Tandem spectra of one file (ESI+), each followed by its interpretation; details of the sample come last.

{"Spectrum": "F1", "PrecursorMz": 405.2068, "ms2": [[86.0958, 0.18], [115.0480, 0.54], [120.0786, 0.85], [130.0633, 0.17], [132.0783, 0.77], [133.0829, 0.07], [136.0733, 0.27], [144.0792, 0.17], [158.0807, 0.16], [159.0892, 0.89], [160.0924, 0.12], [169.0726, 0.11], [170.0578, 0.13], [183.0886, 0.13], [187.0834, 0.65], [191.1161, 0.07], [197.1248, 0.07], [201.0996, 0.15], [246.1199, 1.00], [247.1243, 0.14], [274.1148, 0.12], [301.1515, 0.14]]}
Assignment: By mass alone: 86.0958 C5H12N+. Retention time: 223 s.

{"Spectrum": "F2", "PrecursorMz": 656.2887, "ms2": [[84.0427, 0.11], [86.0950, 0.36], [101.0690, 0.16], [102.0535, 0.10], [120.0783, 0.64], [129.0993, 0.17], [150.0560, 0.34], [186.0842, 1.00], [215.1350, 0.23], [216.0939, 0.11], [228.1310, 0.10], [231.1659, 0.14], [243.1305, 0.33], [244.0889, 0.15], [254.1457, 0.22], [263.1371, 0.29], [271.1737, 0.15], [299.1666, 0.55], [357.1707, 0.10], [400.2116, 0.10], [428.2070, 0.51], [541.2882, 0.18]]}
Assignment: By mass alone: 102.0535 C4H8NO2+, 86.0950 C5H12N+. Retention time: 224 s.

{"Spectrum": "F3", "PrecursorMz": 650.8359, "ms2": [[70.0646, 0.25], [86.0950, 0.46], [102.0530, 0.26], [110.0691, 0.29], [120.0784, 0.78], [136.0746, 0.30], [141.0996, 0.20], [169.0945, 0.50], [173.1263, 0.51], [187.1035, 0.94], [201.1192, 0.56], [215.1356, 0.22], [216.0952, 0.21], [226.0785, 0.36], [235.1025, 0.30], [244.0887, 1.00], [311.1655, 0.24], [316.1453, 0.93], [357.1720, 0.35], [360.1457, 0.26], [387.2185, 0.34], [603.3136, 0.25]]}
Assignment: By mass alone: 86.0950 C5H12N+, 70.0646 C4H8N+. Retention time: 225 s.

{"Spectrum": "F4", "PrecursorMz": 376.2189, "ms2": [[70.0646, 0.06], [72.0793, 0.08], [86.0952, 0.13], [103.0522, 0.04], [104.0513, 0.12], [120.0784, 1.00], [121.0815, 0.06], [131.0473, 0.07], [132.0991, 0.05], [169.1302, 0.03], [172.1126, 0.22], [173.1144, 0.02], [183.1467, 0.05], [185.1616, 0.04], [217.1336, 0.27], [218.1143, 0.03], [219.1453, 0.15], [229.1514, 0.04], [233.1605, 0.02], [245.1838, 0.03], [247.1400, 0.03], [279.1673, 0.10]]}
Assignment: By mass alone: 172.1126 C12H14N+, 86.0952 C5H12N+, 72.0793 C4H10N+, 70.0646 C4H8N+. Retention time: 226 s.

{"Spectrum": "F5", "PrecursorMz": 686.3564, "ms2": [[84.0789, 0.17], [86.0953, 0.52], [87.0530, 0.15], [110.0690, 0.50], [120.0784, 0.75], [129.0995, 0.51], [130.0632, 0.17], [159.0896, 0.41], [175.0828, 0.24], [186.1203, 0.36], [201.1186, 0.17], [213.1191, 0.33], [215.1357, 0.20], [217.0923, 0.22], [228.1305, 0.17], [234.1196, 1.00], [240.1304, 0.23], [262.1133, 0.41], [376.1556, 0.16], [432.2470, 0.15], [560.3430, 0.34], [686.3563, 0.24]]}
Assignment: By mass alone: 86.0953 C5H12N+. Retention time: 228 s.

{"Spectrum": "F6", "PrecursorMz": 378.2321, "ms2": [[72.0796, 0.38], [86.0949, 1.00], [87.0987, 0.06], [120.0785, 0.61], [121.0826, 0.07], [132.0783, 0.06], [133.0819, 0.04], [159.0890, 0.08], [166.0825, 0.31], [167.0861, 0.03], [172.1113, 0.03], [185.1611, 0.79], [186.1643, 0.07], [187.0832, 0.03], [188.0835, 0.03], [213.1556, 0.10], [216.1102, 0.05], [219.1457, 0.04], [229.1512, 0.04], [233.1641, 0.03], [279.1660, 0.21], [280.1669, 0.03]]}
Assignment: By mass alone: 86.0949 C5H12N+, 72.0796 C4H10N+. Retention time: 229 s.

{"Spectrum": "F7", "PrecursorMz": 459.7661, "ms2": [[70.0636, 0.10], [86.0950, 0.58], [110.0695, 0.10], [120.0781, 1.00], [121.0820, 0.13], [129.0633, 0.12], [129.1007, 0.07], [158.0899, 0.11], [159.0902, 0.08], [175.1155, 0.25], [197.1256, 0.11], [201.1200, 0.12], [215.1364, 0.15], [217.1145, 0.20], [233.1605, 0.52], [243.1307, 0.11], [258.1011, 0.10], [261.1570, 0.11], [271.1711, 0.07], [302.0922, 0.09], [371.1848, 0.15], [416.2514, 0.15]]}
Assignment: By mass alone: 86.0950 C5H12N+, 70.0636 C4H8N+. Retention time: 229 s.

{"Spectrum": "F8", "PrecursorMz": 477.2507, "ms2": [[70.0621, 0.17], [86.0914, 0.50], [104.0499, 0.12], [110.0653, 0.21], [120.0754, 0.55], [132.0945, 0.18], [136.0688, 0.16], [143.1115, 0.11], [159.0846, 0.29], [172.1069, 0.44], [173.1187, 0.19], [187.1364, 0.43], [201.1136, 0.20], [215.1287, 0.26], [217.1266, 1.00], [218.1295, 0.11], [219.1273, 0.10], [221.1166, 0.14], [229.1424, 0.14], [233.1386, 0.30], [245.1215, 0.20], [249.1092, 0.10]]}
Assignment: By mass alone: 104.0499 C7H6N+. Retention time: 231 s.

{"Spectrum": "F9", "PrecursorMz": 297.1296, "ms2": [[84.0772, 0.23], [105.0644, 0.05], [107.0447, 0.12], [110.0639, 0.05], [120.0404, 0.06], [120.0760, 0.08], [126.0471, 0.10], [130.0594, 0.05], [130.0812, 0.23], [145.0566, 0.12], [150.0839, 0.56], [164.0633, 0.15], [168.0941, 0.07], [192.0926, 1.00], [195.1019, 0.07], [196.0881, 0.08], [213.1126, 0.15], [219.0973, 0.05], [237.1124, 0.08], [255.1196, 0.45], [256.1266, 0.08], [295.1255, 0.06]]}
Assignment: Precursor loses C2H2O to 255.1196. By mass alone: 105.0644 C3H9N2O2+. Retention time: 233 s.

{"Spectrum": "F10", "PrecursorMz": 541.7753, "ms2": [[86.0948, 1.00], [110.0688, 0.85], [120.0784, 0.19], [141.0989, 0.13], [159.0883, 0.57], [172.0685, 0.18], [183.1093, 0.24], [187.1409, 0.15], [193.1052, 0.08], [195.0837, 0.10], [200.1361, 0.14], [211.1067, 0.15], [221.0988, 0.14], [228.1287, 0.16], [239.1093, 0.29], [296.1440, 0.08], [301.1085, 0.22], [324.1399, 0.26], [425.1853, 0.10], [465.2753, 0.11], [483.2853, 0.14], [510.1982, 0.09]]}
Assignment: By mass alone: 86.0948 C5H12N+. Retention time: 234 s.

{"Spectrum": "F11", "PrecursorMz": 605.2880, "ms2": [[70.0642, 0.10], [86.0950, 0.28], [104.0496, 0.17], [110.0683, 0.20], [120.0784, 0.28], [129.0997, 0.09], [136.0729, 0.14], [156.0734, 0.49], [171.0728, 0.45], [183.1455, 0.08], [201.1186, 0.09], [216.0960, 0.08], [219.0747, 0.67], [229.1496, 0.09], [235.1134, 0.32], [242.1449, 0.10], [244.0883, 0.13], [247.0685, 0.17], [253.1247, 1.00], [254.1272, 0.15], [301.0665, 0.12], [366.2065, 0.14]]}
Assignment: By mass alone: 104.0496 C7H6N+, 86.0950 C5H12N+, 70.0642 C4H8N+. Retention time: 235 s.

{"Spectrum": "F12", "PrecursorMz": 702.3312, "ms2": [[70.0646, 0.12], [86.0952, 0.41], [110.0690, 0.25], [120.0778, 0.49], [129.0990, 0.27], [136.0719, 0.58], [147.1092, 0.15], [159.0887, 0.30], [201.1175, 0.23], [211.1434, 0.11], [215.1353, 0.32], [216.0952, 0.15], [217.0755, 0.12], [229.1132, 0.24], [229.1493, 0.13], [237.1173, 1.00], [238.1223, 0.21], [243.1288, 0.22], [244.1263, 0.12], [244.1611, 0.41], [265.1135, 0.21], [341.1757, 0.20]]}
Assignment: By mass alone: 86.0952 C5H12N+, 70.0646 C4H8N+. Retention time: 238 s.

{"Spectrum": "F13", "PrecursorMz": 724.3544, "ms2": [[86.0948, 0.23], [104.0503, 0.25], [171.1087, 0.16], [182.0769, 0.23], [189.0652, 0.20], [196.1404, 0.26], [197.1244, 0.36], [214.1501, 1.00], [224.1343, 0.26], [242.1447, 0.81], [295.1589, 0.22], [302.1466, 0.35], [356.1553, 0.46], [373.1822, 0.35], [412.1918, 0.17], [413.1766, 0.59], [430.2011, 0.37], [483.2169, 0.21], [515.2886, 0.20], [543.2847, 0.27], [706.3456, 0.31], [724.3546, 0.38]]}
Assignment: Precursor loses H2O to 706.3456. By mass alone: 104.0503 C7H6N+, 86.0948 C5H12N+. Retention time: 239 s.

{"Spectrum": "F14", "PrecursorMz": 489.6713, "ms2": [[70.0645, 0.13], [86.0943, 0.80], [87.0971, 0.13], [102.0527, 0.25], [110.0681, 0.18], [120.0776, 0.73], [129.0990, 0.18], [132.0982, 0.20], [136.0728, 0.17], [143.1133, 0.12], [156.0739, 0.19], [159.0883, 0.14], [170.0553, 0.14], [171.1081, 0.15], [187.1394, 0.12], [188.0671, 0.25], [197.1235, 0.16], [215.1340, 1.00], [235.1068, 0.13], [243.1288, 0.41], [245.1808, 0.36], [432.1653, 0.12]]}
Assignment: By mass alone: 70.0645 C4H8N+. Retention time: 241 s.

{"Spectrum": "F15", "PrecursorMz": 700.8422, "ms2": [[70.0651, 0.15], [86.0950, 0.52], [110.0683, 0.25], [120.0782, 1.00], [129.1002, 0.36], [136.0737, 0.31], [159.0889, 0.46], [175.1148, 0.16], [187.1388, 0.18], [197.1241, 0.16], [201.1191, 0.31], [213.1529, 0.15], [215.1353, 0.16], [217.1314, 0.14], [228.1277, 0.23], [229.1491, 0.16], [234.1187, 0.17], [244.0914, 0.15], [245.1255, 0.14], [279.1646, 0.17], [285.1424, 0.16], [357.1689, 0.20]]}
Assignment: By mass alone: 86.0950 C5H12N+, 70.0651 C4H8N+. Retention time: 244 s.

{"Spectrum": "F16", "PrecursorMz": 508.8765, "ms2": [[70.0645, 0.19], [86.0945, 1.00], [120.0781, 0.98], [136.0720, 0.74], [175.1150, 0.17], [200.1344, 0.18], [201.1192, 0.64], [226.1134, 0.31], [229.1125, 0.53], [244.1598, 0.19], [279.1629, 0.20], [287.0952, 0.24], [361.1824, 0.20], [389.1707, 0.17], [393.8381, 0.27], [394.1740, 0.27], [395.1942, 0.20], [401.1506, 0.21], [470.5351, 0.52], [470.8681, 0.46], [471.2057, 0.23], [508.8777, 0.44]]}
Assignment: By mass alone: 70.0645 C4H8N+. Retention time: 245 s.

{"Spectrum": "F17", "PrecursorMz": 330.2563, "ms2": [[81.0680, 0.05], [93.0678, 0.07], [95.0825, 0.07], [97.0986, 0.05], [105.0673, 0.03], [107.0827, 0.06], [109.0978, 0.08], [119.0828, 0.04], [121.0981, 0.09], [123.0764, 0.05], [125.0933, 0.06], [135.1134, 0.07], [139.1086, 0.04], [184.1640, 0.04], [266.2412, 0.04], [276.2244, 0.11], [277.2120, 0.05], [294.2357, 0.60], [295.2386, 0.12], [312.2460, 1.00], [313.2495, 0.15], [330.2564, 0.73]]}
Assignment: Precursor loses H2O to 312.2460, 2 H2O to 294.2357, 3 H2O to 276.2244. Ranked ion formulas (unconfirmed): C18H37NO2P+ 0.10. Retention time: 247 s.

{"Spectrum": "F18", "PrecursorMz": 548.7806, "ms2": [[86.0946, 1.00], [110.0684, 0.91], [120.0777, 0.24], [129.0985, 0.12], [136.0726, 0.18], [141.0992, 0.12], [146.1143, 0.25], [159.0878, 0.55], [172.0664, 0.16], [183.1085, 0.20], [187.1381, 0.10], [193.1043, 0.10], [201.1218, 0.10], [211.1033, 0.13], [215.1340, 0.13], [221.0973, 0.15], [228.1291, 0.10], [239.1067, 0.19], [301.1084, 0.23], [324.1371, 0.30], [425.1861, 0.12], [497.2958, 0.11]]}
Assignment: No annotation. Retention time: 252 s.

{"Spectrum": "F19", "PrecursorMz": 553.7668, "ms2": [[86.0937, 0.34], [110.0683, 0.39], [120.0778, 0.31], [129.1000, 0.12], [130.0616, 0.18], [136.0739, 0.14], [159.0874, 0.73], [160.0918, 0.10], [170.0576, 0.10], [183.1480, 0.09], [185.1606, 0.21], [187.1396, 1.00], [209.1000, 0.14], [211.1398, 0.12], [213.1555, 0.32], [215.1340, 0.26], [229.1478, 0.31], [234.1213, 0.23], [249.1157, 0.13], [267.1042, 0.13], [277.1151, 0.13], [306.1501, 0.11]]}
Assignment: Unknown. Retention time: 257 s.

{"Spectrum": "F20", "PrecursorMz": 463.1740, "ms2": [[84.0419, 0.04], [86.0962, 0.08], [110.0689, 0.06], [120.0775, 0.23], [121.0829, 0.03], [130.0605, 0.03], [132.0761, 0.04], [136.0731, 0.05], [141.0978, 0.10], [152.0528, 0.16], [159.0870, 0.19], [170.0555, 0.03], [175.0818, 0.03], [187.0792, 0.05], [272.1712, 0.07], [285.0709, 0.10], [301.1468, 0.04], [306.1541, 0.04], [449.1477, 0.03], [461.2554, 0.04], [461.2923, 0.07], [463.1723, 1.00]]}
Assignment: By mass alone: 86.0962 C5H12N+. Retention time: 260 s.

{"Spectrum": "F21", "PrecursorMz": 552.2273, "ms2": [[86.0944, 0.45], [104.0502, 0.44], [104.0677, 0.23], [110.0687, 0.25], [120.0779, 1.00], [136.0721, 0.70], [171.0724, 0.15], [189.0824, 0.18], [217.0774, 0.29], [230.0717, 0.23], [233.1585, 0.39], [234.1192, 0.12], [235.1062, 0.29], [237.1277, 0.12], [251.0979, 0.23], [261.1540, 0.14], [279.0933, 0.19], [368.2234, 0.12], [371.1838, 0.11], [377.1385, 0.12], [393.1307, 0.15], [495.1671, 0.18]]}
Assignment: By mass alone: 104.0502 C7H6N+. Retention time: 261 s.

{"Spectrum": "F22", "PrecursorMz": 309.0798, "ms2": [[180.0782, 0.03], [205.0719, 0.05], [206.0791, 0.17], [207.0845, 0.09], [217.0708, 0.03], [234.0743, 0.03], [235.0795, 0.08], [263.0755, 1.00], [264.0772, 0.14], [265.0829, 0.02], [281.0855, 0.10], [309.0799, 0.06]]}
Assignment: Precursor loses CO to 281.0855, CH2O2 to 263.0755. Retention time: 263 s.

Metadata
Source: Mus musculus
Acquired on: maXis
Study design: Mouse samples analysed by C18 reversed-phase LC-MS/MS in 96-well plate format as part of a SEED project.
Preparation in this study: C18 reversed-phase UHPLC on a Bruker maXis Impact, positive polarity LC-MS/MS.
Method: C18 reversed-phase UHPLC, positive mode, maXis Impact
Study: SEED - select analysis files
